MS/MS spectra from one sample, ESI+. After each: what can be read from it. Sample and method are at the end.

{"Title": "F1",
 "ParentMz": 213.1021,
 "peakList": [[170.0843,100,"C11H10N2+•"],[198.0766,33],[89.0384,32,"C7H5+"],[169.0761,29,"C11H9N2+ (C2H4O lost)"],[72.0435,23,"C3H6NO+"],[86.0955,18],[57.0692,16],[116.0475,15],[132.9524,15],[109.0996,14],[154.0728,13],[140.0506,12,"C10H6N+ (C3H7NO lost)"],[171.0847,12],[62.0145,12],[127.0883,10],[137.0957,10],[138.1305,10],[153.0670,9]]}
Annotation: [M+H]+ of C13H12N2O; a weak lead is Harmine, COc1ccc2c(c1)[nH]c1c(C)nccc12 or something close to it. Estimated probability 0.55. Retention 832 s.
Possible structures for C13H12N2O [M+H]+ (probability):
  25% Harmine, COc1ccc2c(c1)[nH]c1c(C)nccc12
  9% 6-Methoxyharman, COc1ccc2[nH]c3c(C)nccc3c2c1
  5% 7-methoxy-1-methyl-2H-pyrido[3,4-b]indole, COc1ccc2c3cc[nH]c(C)c-3nc2c1
  61% none of these

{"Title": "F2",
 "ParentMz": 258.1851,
 "peakList": [[258.1854,100,"C17H24NO+ precursor"],[159.0679,24,"C10H9NO+•"],[172.0757,19,"C11H10NO+ (C6H14 lost)"],[130.0652,8,"C9H8N+"],[120.0448,3,"C7H6NO+"],[158.0606,3,"C10H8NO+"],[173.0787,2],[160.0722,2],[144.0441,2,"C9H6NO+"],[68.0125,1,"C3H2NO+"],[186.0906,1,"C12H12NO+ (C5H12 lost)"],[145.0520,1],[131.0695,1],[105.0355,1]]}
Annotation: Tentatively 2-n-octyl-4-hydroxyquinoline, CCCCCCCCc1cc(=O)c2ccccc2[nH]1 (C17H23NO, [M+H]+). Class: Quinolines and derivatives. Estimated probability 0.69. Retention 833 s.
Possible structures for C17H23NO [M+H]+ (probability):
  69% 2-n-octyl-4-hydroxyquinoline, CCCCCCCCc1cc(=O)c2ccccc2[nH]1
  3% 2-(6-methylheptyl)-1H-quinolin-4-one, CC(C)CCCCCc1cc(=O)c2ccccc2[nH]1
  28% none of these

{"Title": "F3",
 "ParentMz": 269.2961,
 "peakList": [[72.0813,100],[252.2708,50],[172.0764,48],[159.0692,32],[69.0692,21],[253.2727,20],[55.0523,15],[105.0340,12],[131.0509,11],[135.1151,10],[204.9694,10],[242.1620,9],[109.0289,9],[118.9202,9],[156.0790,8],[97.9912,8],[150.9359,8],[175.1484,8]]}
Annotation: [M+H]+ of C17H36N2; a weak lead is CCCCCCCCCCC=CCNCCCCN or something close to it. Retention 833 s.

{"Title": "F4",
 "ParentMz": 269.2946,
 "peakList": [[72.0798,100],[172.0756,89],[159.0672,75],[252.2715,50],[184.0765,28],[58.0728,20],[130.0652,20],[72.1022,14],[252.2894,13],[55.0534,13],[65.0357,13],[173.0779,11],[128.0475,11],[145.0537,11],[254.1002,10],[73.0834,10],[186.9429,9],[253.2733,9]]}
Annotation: The ion is C17H37N2+. This scan alone may not settle the call. Some main peaks are unassigned, so the spectrum may be mixed. Retention 833 s.

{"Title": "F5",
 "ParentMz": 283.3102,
 "peakList": [[72.0801,100,"C4H10N+"],[266.2840,78,"C18H36N+ (NH3 lost)"],[161.0798,12],[212.2371,12,"C14H30N+ (C4H9N lost)"],[267.2897,12],[97.1057,11],[83.0854,10,"C6H11+"],[73.0824,9],[209.0776,9],[156.1402,8],[65.0355,8],[210.0463,7],[149.0183,7],[83.0120,6],[283.3136,6,"C18H39N2+ precursor"],[266.9836,5]]}
Annotation: Ion formula probably C18H39N2+. This scan alone may not settle the call. Estimated probability 0.74. Retention 833 s.

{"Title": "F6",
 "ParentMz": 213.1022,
 "peakList": [[170.0837,100,"C11H10N2+•"],[198.0797,17,"C12H10N2O+•"],[89.0384,16,"C7H5+"],[75.0235,13],[213.1030,10,"C13H13N2O+ precursor"],[171.0869,10],[72.0815,9],[77.0377,9,"C6H5+"],[116.0492,9,"C8H6N+ (C5H7NO lost)"],[167.0609,9,"C11H7N2+ (C2H6O lost)"],[74.0147,7],[136.0811,7],[82.0527,6],[169.0837,6],[140.0523,6],[70.0636,6],[71.0664,6],[185.1088,6]]}
Annotation: Likely formula C13H12N2O ([M+H]+, ion C13H13N2O+). Estimated probability 0.83. Retention 833 s.
Possible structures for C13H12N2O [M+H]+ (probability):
  20% 7-methoxy-1-methyl-2H-pyrido[3,4-b]indole, COc1ccc2c3cc[nH]c(C)c-3nc2c1
  8% 6-Methoxyharman, COc1ccc2[nH]c3c(C)nccc3c2c1
  4% Harmine, COc1ccc2c(c1)[nH]c1c(C)nccc12
  68% none of these

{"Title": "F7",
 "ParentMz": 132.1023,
 "peakList": [[86.0958,100,"C5H12N+ (CH2O2 lost)"],[69.0697,19,"C5H9+ (CH5NO2 lost)"],[87.0998,15],[90.9892,7],[80.9921,6],[118.9117,6],[116.0711,6,"C5H10NO2+ (CH4 lost)"],[100.9451,4]]}
Annotation: [M+H]+ of C6H13NO2; a weak lead is Isoleucine, CCC(C)C(N)C(=O)O or something close to it. Class: Carboxylic acids and derivatives. Estimated probability 0.55. Retention 834 s.
Possible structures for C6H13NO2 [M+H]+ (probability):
  55% Isoleucine, CCC(C)C(N)C(=O)O
  45% none of these

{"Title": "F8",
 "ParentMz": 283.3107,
 "peakList": [[72.0799,100,"C4H10N+"],[266.2857,70,"C18H36N+ (NH3 lost)"],[168.0799,13],[135.1008,13],[125.0225,11],[125.0342,11],[133.0665,11],[111.1161,11,"C8H15+"],[81.0325,10],[180.1492,9],[266.3213,9],[84.0788,8],[266.1248,6],[267.2927,5]]}
Annotation: Likely formula C18H38N2 ([M+H]+, ion C18H39N2+). This scan alone may not settle the call. Estimated probability 0.75. Retention 835 s.

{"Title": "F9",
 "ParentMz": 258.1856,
 "peakList": [[258.1854,100,"C17H24NO+ precursor"],[159.0674,26,"C10H9NO+•"],[172.0766,23,"C11H10NO+ (C6H14 lost)"],[130.0656,10,"C9H8N+"],[158.0605,6,"C10H8NO+"],[120.0449,3,"C7H6NO+"],[160.0719,3],[145.0512,2],[173.0795,2],[68.0125,1,"C3H2NO+"],[186.0891,1],[92.0638,1],[144.0447,1,"C9H6NO+"],[143.0709,1],[116.0486,1],[131.0718,1],[234.1118,1],[118.0661,1]]}
Annotation: Tentatively 2-n-octyl-4-hydroxyquinoline, CCCCCCCCc1cc(=O)c2ccccc2[nH]1 (C17H23NO, [M+H]+). Class: Quinolines and derivatives. Estimated probability 0.68. Retention 838 s.
Possible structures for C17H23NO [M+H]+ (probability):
  68% 2-n-octyl-4-hydroxyquinoline, CCCCCCCCc1cc(=O)c2ccccc2[nH]1
  3% 2-(6-methylheptyl)-1H-quinolin-4-one, CC(C)CCCCCc1cc(=O)c2ccccc2[nH]1
  29% none of these

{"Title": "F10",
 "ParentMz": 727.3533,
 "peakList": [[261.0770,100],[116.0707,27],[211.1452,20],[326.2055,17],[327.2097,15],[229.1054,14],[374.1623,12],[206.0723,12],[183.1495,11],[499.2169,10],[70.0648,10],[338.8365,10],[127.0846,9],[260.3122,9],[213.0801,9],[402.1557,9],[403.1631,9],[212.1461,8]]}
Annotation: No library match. Formula: undetermined. By mass alone: 116.0707 C5H10NO2+, 70.0648 C4H8N+. Retention 838 s.

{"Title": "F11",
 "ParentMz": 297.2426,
 "peakList": [[81.0694,100,"C6H9+"],[95.0856,80,"C7H11+"],[93.0701,73,"C7H9+"],[67.0535,60,"C5H7+"],[107.0862,55,"C8H11+"],[83.0855,54,"C6H11+"],[121.1014,45,"C9H13+"],[109.1012,44,"C8H13+"],[97.1008,43,"C7H13+"],[55.0538,43,"C4H7+"],[69.0694,41,"C5H9+"],[135.0806,37,"C9H11O+"],[121.0648,33,"C8H9O+"],[123.1173,31,"C9H15+"],[79.0537,31,"C6H7+"],[111.0435,28,"C6H7O2+"],[91.0549,27,"C7H7+"],[57.0695,24,"C4H9+"]]}
Annotation: A weak lead: FA 18:1;O2, C18H34O4, [M+H-H2O]+. Estimated probability 0.52. Retention 840 s.

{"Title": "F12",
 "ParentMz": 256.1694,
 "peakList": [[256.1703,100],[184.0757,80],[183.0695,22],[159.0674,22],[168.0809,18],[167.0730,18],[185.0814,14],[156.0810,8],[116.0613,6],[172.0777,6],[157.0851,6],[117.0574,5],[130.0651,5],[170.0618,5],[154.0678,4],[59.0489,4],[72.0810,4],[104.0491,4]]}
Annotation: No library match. Ranked ion formulas (unconfirmed): C17H22NO+ (61% of fragment height). Top candidate: [M+H]+ of C17H21NO. Under C17H22NO+: main product ions: 184.0757 C12H10NO+, 168.0809 C12H10N+, 156.0810 C11H10N+, 130.0651 C9H8N+, 104.0491 C7H6N+, 72.0810 C4H10N+, 59.0489 C3H7O+. Retention 840 s.

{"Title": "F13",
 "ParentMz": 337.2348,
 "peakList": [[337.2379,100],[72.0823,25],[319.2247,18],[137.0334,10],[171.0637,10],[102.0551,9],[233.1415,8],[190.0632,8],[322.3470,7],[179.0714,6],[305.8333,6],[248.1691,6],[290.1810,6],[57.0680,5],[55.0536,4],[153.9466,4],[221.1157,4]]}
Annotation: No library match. Formula: undetermined. Losses from the precursor: H2O to 319.2247. By mass alone: 102.0551 C4H8NO2+, 55.0536 C4H7+. Retention 840 s.

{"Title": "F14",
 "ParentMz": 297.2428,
 "peakList": [[93.0705,100,"C7H9+"],[95.0855,99,"C7H11+"],[81.0691,98,"C6H9+"],[67.0533,87,"C5H7+"],[69.0691,71,"C5H9+"],[79.0537,54,"C6H7+"],[91.0541,49,"C7H7+"],[55.0540,47,"C4H7+"],[97.1010,45,"C7H13+"],[121.1015,42,"C9H13+"],[107.0856,41,"C8H11+"],[121.0645,37,"C8H9O+"],[135.0808,36,"C9H11O+"],[109.1018,32,"C8H13+"],[101.0233,31,"C4H5O3+"],[83.0851,29,"C6H11+"],[163.1133,26],[77.0382,26,"C6H5+"]]}
Annotation: A weak lead: FA 18:1;O2, C18H34O4, [M+H-H2O]+. Estimated probability 0.50. Retention 840 s.

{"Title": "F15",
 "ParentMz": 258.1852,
 "peakList": [[258.1849,100,"C17H24NO+ precursor"],[159.0679,52,"C10H9NO+•"],[172.0757,36,"C11H10NO+ (C6H14 lost)"],[130.0649,16,"C9H8N+"],[160.0710,8],[120.0446,6,"C7H6NO+"],[144.0454,5,"C9H6NO+"],[158.0602,5,"C10H8NO+"],[145.0528,4],[131.0705,3],[185.0796,3],[118.0665,3],[173.0812,3],[117.0565,2],[186.0902,2],[105.0348,2],[128.0498,2],[184.0752,2]]}
Annotation: Tentatively 2-n-octyl-4-hydroxyquinoline, CCCCCCCCc1cc(=O)c2ccccc2[nH]1 (C17H23NO, [M+H]+). Class: Quinolines and derivatives. Estimated probability 0.67. Retention 841 s.
Possible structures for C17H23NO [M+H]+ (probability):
  67% 2-n-octyl-4-hydroxyquinoline, CCCCCCCCc1cc(=O)c2ccccc2[nH]1
  3% 2-(6-methylheptyl)-1H-quinolin-4-one, CC(C)CCCCCc1cc(=O)c2ccccc2[nH]1
  30% none of these

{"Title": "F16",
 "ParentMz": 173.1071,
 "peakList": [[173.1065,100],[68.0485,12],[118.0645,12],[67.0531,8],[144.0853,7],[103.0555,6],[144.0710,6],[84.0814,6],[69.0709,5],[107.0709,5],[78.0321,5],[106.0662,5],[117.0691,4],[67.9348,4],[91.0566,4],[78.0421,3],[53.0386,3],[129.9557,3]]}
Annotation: The ion is C11H13N2+. This scan alone may not settle the call. Retention 841 s.

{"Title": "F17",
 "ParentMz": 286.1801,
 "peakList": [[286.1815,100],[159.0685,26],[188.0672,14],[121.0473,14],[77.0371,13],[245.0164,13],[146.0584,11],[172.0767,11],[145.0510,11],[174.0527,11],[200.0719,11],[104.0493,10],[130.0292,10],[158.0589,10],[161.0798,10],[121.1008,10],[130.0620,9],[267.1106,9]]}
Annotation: Likely formula C18H23NO2 ([M+H]+, ion C18H24NO2+). Retention 842 s.

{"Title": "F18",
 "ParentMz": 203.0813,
 "peakList": [[185.0713,100,"C11H9N2O+ (H2O lost)"],[203.0813,66,"C11H11N2O2+ precursor"],[186.0739,19],[130.0646,11,"C9H8N+ (C2H3NO2 lost)"],[130.0385,7],[116.9766,5],[116.9963,5],[175.0721,5],[106.9937,4],[76.0471,4],[176.0533,4],[69.0700,4],[140.9943,4],[116.0478,4],[147.0616,4],[84.9570,3],[82.0272,3],[92.0514,3]]}
Annotation: Likely Vasicinone, O=c1c2ccccc2nc2n1CCC2O (C11H10N2O2, [M+H]+). Class: Diazanaphthalenes. This scan alone may not settle the call. Estimated probability 0.83. Retention 843 s.
Possible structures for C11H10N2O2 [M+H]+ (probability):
  83% Vasicinone, O=c1c2ccccc2nc2n1CCC2O
  17% none of these

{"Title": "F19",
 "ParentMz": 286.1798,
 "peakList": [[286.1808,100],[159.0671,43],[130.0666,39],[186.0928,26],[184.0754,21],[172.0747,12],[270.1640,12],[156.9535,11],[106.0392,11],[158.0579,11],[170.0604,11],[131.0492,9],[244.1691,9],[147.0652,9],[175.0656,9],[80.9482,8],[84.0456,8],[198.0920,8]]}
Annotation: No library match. Formula: undetermined. Losses from the precursor: C2H2O to 244.1691. Retention 843 s.

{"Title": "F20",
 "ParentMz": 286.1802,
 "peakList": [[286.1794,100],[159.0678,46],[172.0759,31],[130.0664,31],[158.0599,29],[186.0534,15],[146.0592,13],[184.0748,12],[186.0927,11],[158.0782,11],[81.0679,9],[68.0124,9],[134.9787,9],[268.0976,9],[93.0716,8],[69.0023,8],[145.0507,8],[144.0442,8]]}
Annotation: Likely formula C18H23NO2 ([M+H]+, ion C18H24NO2+). Retention 843 s.

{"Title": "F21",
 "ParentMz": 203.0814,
 "peakList": [[185.0711,100,"C11H9N2O+ (H2O lost)"],[203.0833,26,"C11H11N2O2+ precursor"],[77.0379,16,"C6H5+ phenyl"],[167.0594,12],[186.0757,12],[130.0402,9],[83.0314,8],[92.0463,7],[72.0439,7,"C3H6NO+"],[130.0685,7],[95.0507,7],[101.0024,6],[82.0279,6,"C4H4NO+"],[158.0767,6],[158.0629,5],[64.0183,5,"C4H2N+"],[65.0372,5],[105.0375,5]]}
Annotation: Likely Vasicinone, O=c1c2ccccc2nc2n1CCC2O (C11H10N2O2, [M+H]+). Class: Diazanaphthalenes. This scan alone may not settle the call. Estimated probability 0.83. Retention 844 s.
Possible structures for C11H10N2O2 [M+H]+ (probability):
  83% Vasicinone, O=c1c2ccccc2nc2n1CCC2O
  17% none of these

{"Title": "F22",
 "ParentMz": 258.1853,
 "peakList": [[258.1855,100,"C17H24NO+ precursor"],[159.0679,24,"C10H9NO+•"],[172.0757,13,"C11H10NO+ (C6H14 lost)"],[130.0650,8,"C9H8N+"],[120.0445,3,"C7H6NO+"],[158.0592,3,"C10H8NO+"],[68.0124,2,"C3H2NO+"],[160.0720,2],[173.0792,2],[131.0714,1],[145.0524,1],[144.0438,1],[105.0337,1],[116.0485,1],[186.0917,1],[146.0604,1],[115.0541,1]]}
Annotation: Tentatively 2-n-octyl-4-hydroxyquinoline, CCCCCCCCc1cc(=O)c2ccccc2[nH]1 (C17H23NO, [M+H]+). Class: Quinolines and derivatives. Estimated probability 0.69. Retention 844 s.
Possible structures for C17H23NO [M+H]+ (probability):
  69% 2-n-octyl-4-hydroxyquinoline, CCCCCCCCc1cc(=O)c2ccccc2[nH]1
  3% 2-(6-methylheptyl)-1H-quinolin-4-one, CC(C)CCCCCc1cc(=O)c2ccccc2[nH]1
  28% none of these

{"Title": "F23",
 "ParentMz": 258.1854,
 "peakList": [[258.1859,100,"C17H24NO+ precursor"],[159.0681,20,"C10H9NO+•"],[172.0759,13,"C11H10NO+ (C6H14 lost)"],[130.0651,8,"C9H8N+"],[158.0604,3,"C10H8NO+"],[160.0719,3],[120.0455,2,"C7H6NO+"],[145.0522,1],[68.0123,1,"C3H2NO+"],[173.0804,1],[116.0499,1],[131.0683,1],[92.0492,1],[185.0796,1],[144.0455,1],[186.0927,1],[146.0592,1]]}
Annotation: Tentatively 2-n-octyl-4-hydroxyquinoline, CCCCCCCCc1cc(=O)c2ccccc2[nH]1 (C17H23NO, [M+H]+). Class: Quinolines and derivatives. Estimated probability 0.69. Retention 845 s.
Possible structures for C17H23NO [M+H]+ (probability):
  69% 2-n-octyl-4-hydroxyquinoline, CCCCCCCCc1cc(=O)c2ccccc2[nH]1
  3% 2-(6-methylheptyl)-1H-quinolin-4-one, CC(C)CCCCCc1cc(=O)c2ccccc2[nH]1
  28% none of these

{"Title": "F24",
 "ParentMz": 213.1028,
 "peakList": [[213.1013,100,"C13H13N2O+ precursor"],[169.0767,53,"C11H9N2+ (C2H4O lost)"],[170.0841,30,"C11H10N2+•"],[144.0686,26,"C9H8N2+•"],[198.0781,24,"C12H10N2O+•"],[99.0633,15],[72.0851,11],[78.9861,11],[155.0626,11],[113.0372,8],[196.2025,7],[97.9897,6],[84.9585,6],[197.0699,6],[92.8992,5],[118.0629,4]]}
Annotation: [M+H]+ of C13H12N2O; a weak lead is Harmine, COc1ccc2c(c1)[nH]c1c(C)nccc12 or something close to it. This scan alone may not settle the call. Estimated probability 0.59. Retention 845 s.
Possible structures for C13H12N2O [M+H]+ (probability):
  39% Harmine, COc1ccc2c(c1)[nH]c1c(C)nccc12
  10% 6-Methoxyharman, COc1ccc2[nH]c3c(C)nccc3c2c1
  3% 7-methoxy-1-methyl-2H-pyrido[3,4-b]indole, COc1ccc2c3cc[nH]c(C)c-3nc2c1
  48% none of these

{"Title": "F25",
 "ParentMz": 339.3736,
 "peakList": [[72.0805,100,"C4H10N+"],[322.3459,34,"C22H44N+ (NH3 lost)"],[323.3491,23],[339.3705,13,"C22H47N2+ precursor"],[166.0525,12],[197.9559,11],[134.9771,11],[268.3025,10],[195.8735,8],[229.0960,7],[260.1660,7],[322.2270,7],[323.3691,6]]}
Annotation: [M+H]+ of C22H46N2; a weak lead is N'-[(Z)-octadec-9-enyl]butane-1,4-diamine, CCCCCCCCC=CCCCCCCCCNCCCCN or something close to it. Class: Organonitrogen compounds. This scan alone may not settle the call. Estimated probability 0.60. Retention 845 s.
Possible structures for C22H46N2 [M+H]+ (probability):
  60% N'-[(Z)-octadec-9-enyl]butane-1,4-diamine, CCCCCCCCC=CCCCCCCCCNCCCCN
  40% none of these

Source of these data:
Organism: Pseudomonas aeruginosa
MS platform: timsTOF Pro
Preparation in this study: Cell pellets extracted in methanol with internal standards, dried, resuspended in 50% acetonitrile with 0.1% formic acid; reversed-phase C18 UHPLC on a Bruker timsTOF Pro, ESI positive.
This injection: medium: LB medium; method: reversed-phase C18 LC-MS, ESI positive, timsTOF Pro; time: grown to OD600 about 2; extract: methanol; material: bacterial cell pellet; strain: isolate Psae1439
Title: Pseudomonas aeruginosa clinical isolates
